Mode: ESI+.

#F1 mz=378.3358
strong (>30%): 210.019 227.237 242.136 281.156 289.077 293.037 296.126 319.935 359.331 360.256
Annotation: Best ion formula, uncertain: C22H45NNaO2+. Another ion of the same compound would help confirm this. Some main peaks are unassigned, so the spectrum may be mixed. RT 33.5 min.

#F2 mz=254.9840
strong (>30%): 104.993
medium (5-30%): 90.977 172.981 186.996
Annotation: Likely salt cluster ion: C5H7O6Na4+. (p = 0.97). RT 33.6 min.

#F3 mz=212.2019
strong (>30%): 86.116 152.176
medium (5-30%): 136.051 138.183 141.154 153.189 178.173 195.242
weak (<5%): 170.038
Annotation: Best ion formula, uncertain: C13H26NO+. Some main peaks are unassigned, so the spectrum may be mixed. RT 33.6 min.

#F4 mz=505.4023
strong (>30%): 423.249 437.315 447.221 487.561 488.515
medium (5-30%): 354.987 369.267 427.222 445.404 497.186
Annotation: Best ion formula, uncertain: C30H53N2O4+. This scan alone may not settle the call. Some main peaks are unassigned, so the spectrum may be mixed. RT 33.6 min.

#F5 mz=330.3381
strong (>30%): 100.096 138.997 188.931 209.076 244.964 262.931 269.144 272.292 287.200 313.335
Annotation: Best ion formula, uncertain: C20H44NO2+. Some main peaks are unassigned, so the spectrum may be mixed. RT 33.6 min.

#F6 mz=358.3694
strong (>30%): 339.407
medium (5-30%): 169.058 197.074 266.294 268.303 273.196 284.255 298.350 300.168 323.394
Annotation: Best ion formula, uncertain: C22H48NO2+. Some main peaks are unassigned, so the spectrum may be mixed. RT 33.6 min.

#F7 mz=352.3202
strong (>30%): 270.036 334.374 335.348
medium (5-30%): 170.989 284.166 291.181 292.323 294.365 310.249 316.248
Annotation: Best ion formula, uncertain: C20H43NNaO2+. Another ion of the same compound would help confirm this. Some main peaks are unassigned, so the spectrum may be mixed. RT 33.6 min.

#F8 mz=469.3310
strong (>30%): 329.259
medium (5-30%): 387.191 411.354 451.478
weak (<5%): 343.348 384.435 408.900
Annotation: Best ion formula, uncertain: C28H46NaO4+. This scan alone may not settle the call. Some main peaks are unassigned, so the spectrum may be mixed. RT 33.7 min.

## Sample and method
Organism or sample type: Homo sapiens
MS platform: LTQ Orbitrap Velos
Preparation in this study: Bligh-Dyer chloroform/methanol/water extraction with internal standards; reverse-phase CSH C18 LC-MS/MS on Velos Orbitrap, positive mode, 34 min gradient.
Treatment: viral protein NSP13 plasmid
Material: cells
Strain: HEK293T
Time: 48 h
Data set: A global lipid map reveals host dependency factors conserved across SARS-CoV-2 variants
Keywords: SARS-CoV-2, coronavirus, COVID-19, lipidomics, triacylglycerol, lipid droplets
